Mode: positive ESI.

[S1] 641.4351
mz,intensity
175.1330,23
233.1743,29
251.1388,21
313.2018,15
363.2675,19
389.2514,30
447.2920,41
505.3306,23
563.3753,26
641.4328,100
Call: No annotation. Observed at 7.8 min.

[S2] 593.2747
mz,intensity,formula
235.1318,20,C14H19O3+
263.1260,14,C13H17N3O3+•
281.1384,10,
531.2405,12,C33H31N4O3+ (loss of C2H6O2)
531.3290,9,
533.2541,36,C33H33N4O3+ (loss of C2H4O2)
534.2584,12,
591.2566,28,
591.3560,21,
593.2769,100,precursor
Call: Best ion formula, uncertain: C35H37N4O5+. This scan alone may not settle the call. Observed at 7.8 min.

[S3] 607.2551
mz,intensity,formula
195.1014,14,C11H15O3+
241.1077,15,
308.1470,12,C14H20N4O4+•
323.1357,8,C14H19N4O5+
522.2392,8,C32H32N3O4+ (loss of C3H3NO2)
547.2325,82,C33H31N4O4+ (loss of C2H4O2)
548.2400,26,
575.2275,12,C34H31N4O5+ (loss of CH4O)
579.2534,9,
607.2527,100,precursor
Call: Best ion formula, uncertain: C35H35N4O6+. Observed at 7.9 min.

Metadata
Organism or sample type: Atta texana
Acquired on: maXis
This injection: method: C18 reversed phase LC, maXis Q-TOF, ESI positive; setting: fungus garden layer A; extract: dichloromethane-methanol (2:1); material: fungus garden
Study: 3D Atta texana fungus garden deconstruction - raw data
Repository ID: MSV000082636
